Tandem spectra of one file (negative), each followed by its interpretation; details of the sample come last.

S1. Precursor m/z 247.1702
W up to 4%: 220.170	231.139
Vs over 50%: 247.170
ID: Ion C16H23O2-, likely [M-H]- of C16H24O2; structure open. Energy setting: 27.5.

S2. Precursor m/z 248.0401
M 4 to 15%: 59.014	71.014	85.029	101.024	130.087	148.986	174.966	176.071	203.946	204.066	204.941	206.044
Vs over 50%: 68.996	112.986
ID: By mass alone: 85.029 C4H5O2-, 71.014 C3H3O2-, 59.014 C2H3O2-. Formula: undetermined. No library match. Energy setting: 27.5.

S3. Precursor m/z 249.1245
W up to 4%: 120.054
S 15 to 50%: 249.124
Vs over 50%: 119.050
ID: Ion C13H17N2O3-, likely [M-H]- of C13H18N2O3; structure open. Estimated probability 0.79. Energy setting: 27.5.
Fragment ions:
  119.050: C8H7O- (loss of C5H10N2O2)
  249.124: C13H17N2O3- precursor

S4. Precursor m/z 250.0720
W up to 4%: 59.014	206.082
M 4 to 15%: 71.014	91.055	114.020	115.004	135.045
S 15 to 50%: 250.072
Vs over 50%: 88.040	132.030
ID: [M-H]- of C12H13NO5, probably Phenylacetylaspartic acid, O=C(O)CC(NC(=O)Cc1ccccc1)C(=O)O. Estimated probability 0.85. Energy setting: 27.5.
Structure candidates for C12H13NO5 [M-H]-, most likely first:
  Phenylacetylaspartic acid, O=C(O)CC(NC(=O)Cc1ccccc1)C(=O)O 0.85
  something else 0.15
Fragment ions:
  71.014: C3H3O2- (loss of C9H9NO3)
  88.040: C3H6NO2- (loss of C9H6O3)
  91.055: C7H7- (*Cc1ccccc1)
  114.020: C4H4NO3- (loss of C8H8O2)
  115.004: C4H3O4- (*C(CC(=O)O)C(=O)O)
  132.030: C4H6NO4- (*NC(CC(=O)O)C(=O)O)
  135.045: C8H7O2- (loss of C4H5NO3)
  250.072: C12H12NO5- precursor

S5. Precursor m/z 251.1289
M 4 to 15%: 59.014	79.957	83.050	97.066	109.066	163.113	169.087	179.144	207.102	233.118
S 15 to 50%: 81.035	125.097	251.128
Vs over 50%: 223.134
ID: A weak lead: FA 14:4;O2, C14H20O4, [M-H]-. Estimated probability 0.55. Energy setting: 27.5.
Fragment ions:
  59.014: C2H3O2- (loss of C12H16O2)
  81.035: C5H5O- (loss of C9H14O3)
  83.050: C5H7O- (loss of C9H12O3)
  97.066: C6H9O- (loss of C8H10O3)
  109.066: C7H9O- (loss of C7H10O3)
  125.097: C8H13O- (loss of C6H6O3)
  163.113: C11H15O- (loss of C3H4O3)
  169.087: C9H13O3- (loss of C5H6O)
  179.144: C12H19O- (loss of C2O3)
  207.102: C12H15O3- (loss of C2H4O)
  223.134: C13H19O3- (loss of CO)
  251.128: C14H19O4- precursor

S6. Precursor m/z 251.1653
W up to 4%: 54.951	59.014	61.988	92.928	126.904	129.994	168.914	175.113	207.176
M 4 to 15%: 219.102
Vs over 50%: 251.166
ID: The ion is C15H23O3-. Energy setting: 27.5.

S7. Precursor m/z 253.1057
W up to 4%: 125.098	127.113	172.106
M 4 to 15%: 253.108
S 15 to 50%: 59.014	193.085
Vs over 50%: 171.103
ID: Precursor loses C2H4O2 to 193.085. By mass alone: 171.103 C9H15O3-, 59.014 C2H3O2-. Formula: undetermined. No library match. Energy setting: 27.5.

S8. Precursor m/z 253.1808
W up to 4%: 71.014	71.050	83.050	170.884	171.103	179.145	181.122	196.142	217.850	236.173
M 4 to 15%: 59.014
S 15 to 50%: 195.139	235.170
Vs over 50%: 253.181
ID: Ion C15H25O3-, likely [M-H]- of C15H26O3; structure open. Estimated probability 0.93. Energy setting: 27.5.
Fragment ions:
  59.014: C2H3O2- (loss of C13H22O)
  71.050: C4H7O- (loss of C11H18O2)
  171.103: C9H15O3- (loss of C6H10)
  195.139: C12H19O2- (loss of C3H6O)
  235.170: C15H23O2- (loss of H2O)
  253.181: C15H25O3- precursor

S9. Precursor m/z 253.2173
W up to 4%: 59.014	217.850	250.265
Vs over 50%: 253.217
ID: Ion C16H29O2-, likely [M-H]- of C16H30O2; structure open. Estimated probability 0.82. Energy setting: 27.5.
Structure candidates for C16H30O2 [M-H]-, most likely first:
  11Z-Tetradecenyl acetate, CCC=CCCCCCCCCCCOC(C)=O 0.30
  12-methyltridec-11-enyl acetate, CC(=O)OCCCCCCCCCCC=C(C)C 0.03
  something else 0.67
Fragment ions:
  59.014: C2H3O2- (loss of C14H26)
  253.217: C16H29O2- precursor

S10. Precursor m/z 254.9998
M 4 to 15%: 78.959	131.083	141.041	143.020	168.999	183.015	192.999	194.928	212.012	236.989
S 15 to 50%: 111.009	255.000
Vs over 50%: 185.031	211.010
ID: Precursor loses CO2 to 211.010, C3H2O3 to 168.999. Formula: undetermined. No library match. Energy setting: 27.5.

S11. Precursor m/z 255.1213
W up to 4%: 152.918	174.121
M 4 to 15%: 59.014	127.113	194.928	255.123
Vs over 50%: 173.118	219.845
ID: By mass alone: 173.118 C9H17O3-, 59.014 C2H3O2-. Formula: undetermined. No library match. Energy setting: 27.5.

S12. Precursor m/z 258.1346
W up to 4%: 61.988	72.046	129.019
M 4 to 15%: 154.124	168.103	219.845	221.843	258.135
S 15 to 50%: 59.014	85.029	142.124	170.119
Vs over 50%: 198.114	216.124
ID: Tentative composition C12H20NO5-. Estimated probability 0.79. Energy setting: 27.5.
Fragment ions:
  59.014: C2H3O2- (loss of C10H17NO3)
  85.029: C4H5O2- (loss of C8H15NO3)
  142.124: C8H16NO- (loss of C4H4O4)
  154.124: C9H16NO- (loss of C3H4O4)
  168.103: C9H14NO2- (loss of C3H6O3)
  170.119: C9H16NO2- (loss of C3H4O3)
  198.114: C10H16NO3- (loss of C2H4O2)
  216.124: C10H18NO4- (loss of C2H2O)
  258.135: C12H20NO5- precursor

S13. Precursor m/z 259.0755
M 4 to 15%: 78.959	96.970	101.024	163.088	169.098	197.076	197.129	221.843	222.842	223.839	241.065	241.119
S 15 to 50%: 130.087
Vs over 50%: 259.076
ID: Precursor loses H2O to 241.065. By mass alone: 169.098 C8H13N2O2-, 130.087 C6H12NO2-, 101.024 C4H5O3-. Formula: undetermined. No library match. Energy setting: 27.5.

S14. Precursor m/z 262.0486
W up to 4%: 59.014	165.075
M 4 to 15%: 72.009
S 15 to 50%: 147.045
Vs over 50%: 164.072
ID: Precursor loses H3PO4 to 164.072. Candidate ion formulas, none certain: C9H13NO6P- 0.88. Top candidate: [M-H]- of C9H14NO6P. If C9H13NO6P-: main product ions: 164.072 C9H10NO2-, 72.009 C2H2NO2-. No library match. Energy setting: 27.5.

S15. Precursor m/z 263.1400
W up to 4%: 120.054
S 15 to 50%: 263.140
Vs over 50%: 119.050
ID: Ion C14H19N2O3-, likely [M-H]- of C14H20N2O3; structure open. Estimated probability 0.73. Energy setting: 27.5.
Fragment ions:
  119.050: C8H7O- (loss of C6H12N2O2)
  263.140: C14H19N2O3- precursor

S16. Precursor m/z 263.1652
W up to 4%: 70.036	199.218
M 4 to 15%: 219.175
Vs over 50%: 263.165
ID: Ion C16H23O3-, likely [M-H]- of C16H24O3; structure open. Estimated probability 0.90. Energy setting: 27.5.
Structure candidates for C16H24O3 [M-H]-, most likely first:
  2-(3,5-ditert-butyl-4-hydroxyphenyl)acetic acid, CC(C)(C)c1cc(CC(=O)O)cc(C(C)(C)C)c1O 0.26
  something else 0.74
Fragment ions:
  219.175: C15H23O- (loss of CO2)
  263.165: C16H23O3- precursor

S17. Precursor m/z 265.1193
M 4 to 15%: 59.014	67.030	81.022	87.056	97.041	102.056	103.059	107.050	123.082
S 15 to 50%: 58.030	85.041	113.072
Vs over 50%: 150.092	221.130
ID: Precursor loses CO2 to 221.130. Candidate ion formulas, none certain: C13H17N2O4- 0.76. Top candidate: [M-H]- of C13H18N2O4. If C13H17N2O4-: assigned ions: 221.130 C12H17N2O2-, 150.092 C9H12NO-, 123.082 C8H11O-, 113.072 C5H9N2O-, 107.050 C7H7O-, 102.056 C4H8NO2-, 97.041 C4H5N2O-, 87.056 C3H7N2O-, 85.041 C3H5N2O-, 67.030 C3H3N2-, 59.014 C2H3O2-, 58.030 C2H4NO-. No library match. Energy setting: 27.5.

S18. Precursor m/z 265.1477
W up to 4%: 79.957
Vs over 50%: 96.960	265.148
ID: [M-H]- of C12H26O4S; probably Dodecyl sulfate, CCCCCCCCCCCCOS(=O)(=O)O or a near isomer. Estimated probability 0.71. Energy setting: 27.5.
Structure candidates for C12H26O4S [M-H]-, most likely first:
  Dodecyl sulfate, CCCCCCCCCCCCOS(=O)(=O)O 0.71
  something else 0.29
Fragment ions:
  96.960: HO4S- (loss of C12H24)
  265.148: C12H25O4S- precursor

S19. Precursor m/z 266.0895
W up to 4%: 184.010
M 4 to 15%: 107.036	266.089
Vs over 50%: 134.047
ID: [M-H]- of C10H13N5O4, probably Adenosine, Nc1ncnc2c1ncn2C1OC(CO)C(O)C1O. Estimated probability 0.78. Energy setting: 27.5.
Structure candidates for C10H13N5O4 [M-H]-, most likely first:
  Adenosine, Nc1ncnc2c1ncn2C1OC(CO)C(O)C1O 0.78
  something else 0.22
Fragment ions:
  107.036: C4H3N4- (loss of C6H9NO4)
  134.047: C5H4N5- deprotonated adenine
  266.089: C10H12N5O4- precursor

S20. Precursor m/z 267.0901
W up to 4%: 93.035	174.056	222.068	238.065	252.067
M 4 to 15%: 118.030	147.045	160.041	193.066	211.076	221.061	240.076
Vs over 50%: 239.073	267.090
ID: By mass alone: 93.035 C6H5O-. Candidate ion formulas, none certain: C13H16ClN2O2- 0.35; C12H16N2O3P- 0.08. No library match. Energy setting: 27.5.

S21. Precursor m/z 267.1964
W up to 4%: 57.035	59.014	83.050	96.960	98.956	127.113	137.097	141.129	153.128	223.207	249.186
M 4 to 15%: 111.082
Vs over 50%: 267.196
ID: A weak lead: FA 16:2;O, C16H28O3, [M-H]-. Estimated probability 0.64. Energy setting: 27.5.
Fragment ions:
  57.035: C3H5O-
  59.014: C2H3O2-
  83.050: C5H7O- (loss of C11H20O2)
  111.082: C7H11O- (loss of C9H16O2)
  127.113: C8H15O- (loss of C8H12O2)
  137.097: C9H13O- (loss of C7H14O2)
  141.129: C9H17O- (loss of C7H10O2)
  153.128: C10H17O- (loss of C6H10O2)
  223.207: C15H27O- (loss of CO2)
  249.186: C16H25O2- (loss of H2O)
  267.196: C16H27O3- precursor

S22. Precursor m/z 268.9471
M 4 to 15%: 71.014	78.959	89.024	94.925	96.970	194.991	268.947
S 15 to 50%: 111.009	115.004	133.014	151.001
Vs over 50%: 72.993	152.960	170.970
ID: Precursor loses H3PO4 to 170.970. Formula: undetermined. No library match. Energy setting: 27.5.

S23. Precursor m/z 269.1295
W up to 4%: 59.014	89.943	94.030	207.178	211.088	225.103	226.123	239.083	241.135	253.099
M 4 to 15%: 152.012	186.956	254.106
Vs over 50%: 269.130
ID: Ion C16H17N2O2-, likely [M-H]- of C16H18N2O2; structure open. Estimated probability 0.91. Energy setting: 27.5.
Fragment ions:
  59.014: C2H3O2-
  94.030: C5H4NO- (loss of C11H13NO)
  211.088: C13H11N2O- (loss of C3H6O)
  226.123: C15H16NO- (loss of HNCO)
  239.083: C14H11N2O2- (loss of C2H6)
  241.135: C15H17N2O- (loss of CO)
  253.099: C15H13N2O2- (loss of CH4)
  254.106: C15H14N2O2-•
  269.130: C16H17N2O2- precursor

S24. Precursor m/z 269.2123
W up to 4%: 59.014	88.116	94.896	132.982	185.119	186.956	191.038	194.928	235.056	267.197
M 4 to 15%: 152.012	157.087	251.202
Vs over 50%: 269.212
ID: Tentative composition C16H29O3-. The call may need more than this one scan. Estimated probability 0.73. Energy setting: 27.5.
Fragment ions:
  59.014: C2H3O2-
  157.087: C8H13O3- (loss of C8H16)
  185.119: C10H17O3- (loss of C6H12)
  251.202: C16H27O2- (loss of H2O)
  269.212: C16H29O3- precursor

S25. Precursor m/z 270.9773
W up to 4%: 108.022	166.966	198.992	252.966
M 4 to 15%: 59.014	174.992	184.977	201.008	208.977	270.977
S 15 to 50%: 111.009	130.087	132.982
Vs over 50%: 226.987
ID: Likely inorganic or metal-containing ion. Estimated probability 0.80. Energy setting: 27.5.

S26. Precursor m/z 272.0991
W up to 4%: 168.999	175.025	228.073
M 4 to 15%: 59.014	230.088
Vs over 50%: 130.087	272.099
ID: Candidate ion formulas, none certain: C8H18NO9- 0.88. If C8H18NO9-: fragment formulas: 230.088 C6H16NO8-, 130.087 C6H12NO2-, 59.014 C2H3O2-. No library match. Energy setting: 27.5.

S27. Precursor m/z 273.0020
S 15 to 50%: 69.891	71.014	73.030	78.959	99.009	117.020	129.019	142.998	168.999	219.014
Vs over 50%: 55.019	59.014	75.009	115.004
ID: Candidate ion formulas, none certain: C6H10O10P- 0.81. Top candidate: [M-H]- of C6H11O10P. If C6H10O10P-: fragments: 142.998 C5H3O5-, 129.019 C5H5O4-, 117.020 C4H5O4-, 115.004 C4H3O4-, 99.009 C4H3O3-, 78.959 O3P-, 75.009 C2H3O3-, 73.030 C3H5O2-, 71.014 C3H3O2-, 59.014 C2H3O2-, 55.019 C3H3O-. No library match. Energy setting: 27.5.

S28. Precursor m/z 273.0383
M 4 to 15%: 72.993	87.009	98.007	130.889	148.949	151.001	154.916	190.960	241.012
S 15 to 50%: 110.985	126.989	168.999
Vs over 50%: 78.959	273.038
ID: Precursor loses CH4O to 241.012, C6H10O5 to 110.985. Candidate ion formulas, none certain: C7H14O9P- 0.80; C8H14ClO8- 0.16. Top candidate: [M-H]- of C7H15O9P. If C7H14O9P-: fragments: 241.012 C6H10O8P-, 190.960 CH4O9P-, 110.985 CH4O4P-, 87.009 C3H3O3-, 78.959 O3P-, 72.993 C2HO3-. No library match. Energy setting: 27.5.

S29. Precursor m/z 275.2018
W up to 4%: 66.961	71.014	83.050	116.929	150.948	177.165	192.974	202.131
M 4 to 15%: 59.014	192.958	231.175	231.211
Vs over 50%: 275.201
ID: By mass alone: 83.050 C5H7O-, 71.014 C3H3O2-, 59.014 C2H3O2-. Formula: undetermined. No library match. Energy setting: 27.5.

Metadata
Organism listed for the study: Sagittaria trifolia
Acquired on: Q Exactive
Project: Reference metabolome of Sagittaria trifolia, several tissues, redundant spectra removed
